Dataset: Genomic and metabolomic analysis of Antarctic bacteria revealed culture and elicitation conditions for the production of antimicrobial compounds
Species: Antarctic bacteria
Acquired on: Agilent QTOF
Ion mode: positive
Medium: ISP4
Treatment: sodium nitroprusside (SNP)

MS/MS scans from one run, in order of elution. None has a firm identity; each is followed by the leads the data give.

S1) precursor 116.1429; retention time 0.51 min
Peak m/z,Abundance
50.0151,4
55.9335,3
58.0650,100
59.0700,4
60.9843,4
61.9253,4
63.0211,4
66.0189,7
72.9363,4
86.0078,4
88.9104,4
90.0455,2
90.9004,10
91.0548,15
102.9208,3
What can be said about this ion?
Ion formula C7H18N+; adduct and structure open. A better scan would help confirm this. Estimated probability 0.98.
Peaks: m/z 58.0650 C3H8N+ (C4H10 lost)
Candidates for C7H18N [M]+, with the chance of each: butyl(trimethyl)azanium, CCCC[N+](C)(C)C (0.12); something else (0.88)

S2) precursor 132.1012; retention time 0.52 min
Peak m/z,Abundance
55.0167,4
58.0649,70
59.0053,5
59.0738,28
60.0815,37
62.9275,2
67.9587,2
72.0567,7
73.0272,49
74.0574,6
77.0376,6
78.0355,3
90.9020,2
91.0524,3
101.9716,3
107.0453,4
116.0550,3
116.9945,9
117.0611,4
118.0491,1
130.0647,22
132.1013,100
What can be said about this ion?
Likely formula C6H13NO2 ([M+H]+, ion C6H14NO2+). Estimated probability 0.86.
Peaks: m/z 55.0167 C3H3O+ (C3H11NO lost); m/z 58.0649 C3H8N+ (C3H6O2 lost); m/z 60.0815 C3H10N+ (C3H4O2 lost); m/z 73.0272 C3H5O2+ (C3H9N lost); m/z 132.1013 C6H14NO2+ (precursor)
Candidates for C6H13NO2 [M+H]+, with the chance of each: Beta-alanine betaine, C[N+](C)(C)CCC(=O)[O-] (0.54); something else (0.46)

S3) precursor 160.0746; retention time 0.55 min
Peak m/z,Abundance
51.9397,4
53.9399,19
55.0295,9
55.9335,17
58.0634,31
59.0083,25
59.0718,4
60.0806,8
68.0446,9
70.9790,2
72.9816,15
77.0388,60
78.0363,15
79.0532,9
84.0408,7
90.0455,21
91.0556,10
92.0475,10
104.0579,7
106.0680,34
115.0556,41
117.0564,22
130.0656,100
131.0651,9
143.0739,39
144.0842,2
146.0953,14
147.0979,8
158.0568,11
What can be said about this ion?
Likely formula C10H9NO ([M+H]+, ion C10H10NO+).

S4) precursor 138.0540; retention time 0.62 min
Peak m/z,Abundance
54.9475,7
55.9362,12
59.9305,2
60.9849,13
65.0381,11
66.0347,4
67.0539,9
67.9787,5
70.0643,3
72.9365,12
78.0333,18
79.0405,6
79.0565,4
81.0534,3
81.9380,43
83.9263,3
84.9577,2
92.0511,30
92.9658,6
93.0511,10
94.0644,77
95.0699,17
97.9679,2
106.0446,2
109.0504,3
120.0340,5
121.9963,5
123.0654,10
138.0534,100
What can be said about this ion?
Ion formula C7H8NO2+; adduct and structure open.

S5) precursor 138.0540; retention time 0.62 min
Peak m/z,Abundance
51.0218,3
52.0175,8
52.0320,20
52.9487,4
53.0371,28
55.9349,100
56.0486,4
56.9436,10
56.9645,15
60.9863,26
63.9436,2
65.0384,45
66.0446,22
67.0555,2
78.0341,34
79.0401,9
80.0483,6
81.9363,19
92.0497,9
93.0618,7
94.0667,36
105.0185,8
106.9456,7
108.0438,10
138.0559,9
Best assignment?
Ion formula C7H8NO2+; adduct and structure open.

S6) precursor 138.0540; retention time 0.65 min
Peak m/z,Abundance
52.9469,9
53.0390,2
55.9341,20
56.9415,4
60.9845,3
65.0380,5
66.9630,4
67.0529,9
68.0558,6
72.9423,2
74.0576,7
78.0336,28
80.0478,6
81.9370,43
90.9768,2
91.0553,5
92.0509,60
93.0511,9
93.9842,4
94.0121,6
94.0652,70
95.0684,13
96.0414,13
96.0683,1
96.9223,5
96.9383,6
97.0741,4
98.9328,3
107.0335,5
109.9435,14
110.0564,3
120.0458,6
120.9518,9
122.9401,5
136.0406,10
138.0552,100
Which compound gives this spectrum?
Ion formula C7H8NO2+; adduct and structure open. A better scan would help confirm this.

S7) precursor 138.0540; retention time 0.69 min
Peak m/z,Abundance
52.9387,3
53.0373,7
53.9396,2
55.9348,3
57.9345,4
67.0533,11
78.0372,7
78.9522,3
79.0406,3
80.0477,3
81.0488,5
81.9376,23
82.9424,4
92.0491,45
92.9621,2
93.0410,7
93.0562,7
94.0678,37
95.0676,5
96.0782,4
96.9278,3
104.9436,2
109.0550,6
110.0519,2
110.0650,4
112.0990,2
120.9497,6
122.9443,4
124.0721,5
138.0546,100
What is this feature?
Ion formula C7H8NO2+; adduct and structure open. A better scan would help confirm this.

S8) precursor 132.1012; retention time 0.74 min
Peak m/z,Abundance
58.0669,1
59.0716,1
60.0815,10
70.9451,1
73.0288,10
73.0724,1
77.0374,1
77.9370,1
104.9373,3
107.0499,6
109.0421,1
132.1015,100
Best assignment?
Ion formula C6H14NO2+; adduct and structure open. A better scan would help confirm this. Estimated probability 0.98.
Peaks: m/z 60.0815 C3H10N+ (C3H4O2 lost); m/z 73.0288 C3H5O2+ (C3H9N lost); m/z 132.1015 C6H14NO2+ (precursor)
Candidates, with the chance of each: (2-hydroxy-3-oxopropyl)-trimethylazanium, C[N+](C)(C)CC(O)C=O as [M]+ (0.17); Beta-alanine betaine, C[N+](C)(C)CCC(=O)[O-] as [M+H]+ (0.12); something else (0.71)

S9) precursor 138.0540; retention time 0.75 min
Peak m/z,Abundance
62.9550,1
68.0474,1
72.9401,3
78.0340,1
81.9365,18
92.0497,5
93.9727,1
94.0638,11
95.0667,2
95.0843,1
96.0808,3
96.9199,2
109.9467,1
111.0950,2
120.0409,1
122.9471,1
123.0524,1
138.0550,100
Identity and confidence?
Ion formula C7H8NO2+; adduct and structure open. A better scan would help confirm this.

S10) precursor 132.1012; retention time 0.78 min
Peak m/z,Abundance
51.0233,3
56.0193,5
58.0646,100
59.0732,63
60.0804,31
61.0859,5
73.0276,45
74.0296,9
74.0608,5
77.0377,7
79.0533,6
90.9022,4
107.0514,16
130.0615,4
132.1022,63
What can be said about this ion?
Likely formula C6H13NO2 ([M+H]+, ion C6H14NO2+). Estimated probability 0.90.
Peaks: m/z 58.0646 C3H8N+ (C3H6O2 lost); m/z 60.0804 C3H10N+ (C3H4O2 lost); m/z 73.0276 C3H5O2+ (C3H9N lost); m/z 74.0608 C3H8NO+ (C3H6O lost); m/z 79.0533 C6H7+ (2 H2O + NH3 lost); m/z 132.1022 C6H14NO2+ (precursor)
Candidates for C6H13NO2 [M+H]+, with the chance of each: Beta-alanine betaine, C[N+](C)(C)CCC(=O)[O-] (0.55); something else (0.45)

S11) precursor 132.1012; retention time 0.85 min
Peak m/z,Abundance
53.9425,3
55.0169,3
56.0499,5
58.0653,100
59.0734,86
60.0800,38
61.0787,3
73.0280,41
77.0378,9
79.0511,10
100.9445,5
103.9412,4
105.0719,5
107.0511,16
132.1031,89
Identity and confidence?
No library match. Candidate ion formulas, none certain: C6H14NO2+ 0.47. Neutral losses: C3H9N to 73.0280. Small ions: 73.0280 C3H5O2+, 60.0800 C3H10N+, 58.0653 C3H8N+, 56.0499 C3H6N+.

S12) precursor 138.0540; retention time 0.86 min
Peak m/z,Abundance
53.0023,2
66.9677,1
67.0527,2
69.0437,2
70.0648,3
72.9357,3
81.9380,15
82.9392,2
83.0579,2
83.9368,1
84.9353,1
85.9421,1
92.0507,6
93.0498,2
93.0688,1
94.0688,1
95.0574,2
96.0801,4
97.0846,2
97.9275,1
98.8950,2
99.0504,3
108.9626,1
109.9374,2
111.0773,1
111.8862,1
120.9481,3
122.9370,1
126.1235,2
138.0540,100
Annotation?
Tentative composition C7H8NO2+.

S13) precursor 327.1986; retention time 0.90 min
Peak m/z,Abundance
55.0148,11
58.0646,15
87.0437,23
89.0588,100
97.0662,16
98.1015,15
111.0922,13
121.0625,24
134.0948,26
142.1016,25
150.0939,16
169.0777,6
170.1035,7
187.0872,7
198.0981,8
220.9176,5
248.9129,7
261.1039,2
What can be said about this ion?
[M+H]+ of C14H30O8, probably heptaethylene glycol, OCCOCCOCCOCCOCCOCCOCCO. Estimated probability 0.84.
Peaks: m/z 87.0437 C4H7O2+; m/z 89.0588 C4H9O2+ (piece *CCOCCO)
Candidates for C14H30O8 [M+H]+, with the chance of each: heptaethylene glycol, OCCOCCOCCOCCOCCOCCOCCO (0.84); something else (0.16)

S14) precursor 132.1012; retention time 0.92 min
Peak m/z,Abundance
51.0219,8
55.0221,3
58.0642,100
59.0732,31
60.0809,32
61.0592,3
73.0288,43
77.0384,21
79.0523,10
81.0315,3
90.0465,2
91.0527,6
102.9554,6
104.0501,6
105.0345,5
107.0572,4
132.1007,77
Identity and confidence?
Likely formula C6H13NO2 ([M+H]+, ion C6H14NO2+). Estimated probability 0.87.
Peaks: m/z 51.0219 C4H3+ (C2H11NO2 lost); m/z 58.0642 C3H8N+ (C3H6O2 lost); m/z 60.0809 C3H10N+ (C3H4O2 lost); m/z 73.0288 C3H5O2+ (C3H9N lost); m/z 79.0523 C6H7+ (2 H2O + NH3 lost); m/z 132.1007 C6H14NO2+ (precursor)
Candidates for C6H13NO2 [M+H]+, with the chance of each: Beta-alanine betaine, C[N+](C)(C)CCC(=O)[O-] (0.54); something else (0.46)

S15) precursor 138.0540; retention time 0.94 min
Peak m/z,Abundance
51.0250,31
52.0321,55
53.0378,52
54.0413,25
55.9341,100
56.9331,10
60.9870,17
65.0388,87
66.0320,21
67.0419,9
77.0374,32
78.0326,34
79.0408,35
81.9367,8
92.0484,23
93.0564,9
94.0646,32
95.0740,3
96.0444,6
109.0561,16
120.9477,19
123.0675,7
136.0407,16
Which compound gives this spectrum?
Ion formula C7H8NO2+; adduct and structure open. Likely class: Pyridines and derivatives. Estimated probability 1.00.
Peaks: m/z 53.0378 C4H5+ (C3H3NO2 lost); m/z 65.0388 C5H5+ (C2H3NO2 lost); m/z 66.0320 C4H4N+ (C3H4O2 lost); m/z 77.0374 C6H5+ (CH3NO2 lost); m/z 78.0326 C5H4N+ (C2H4O2 lost); m/z 92.0484 C6H6N+ (CH2O2 lost); m/z 94.0646 C6H8N+ (CO2 lost); m/z 96.0444 C5H6NO+ (C2H2O lost)
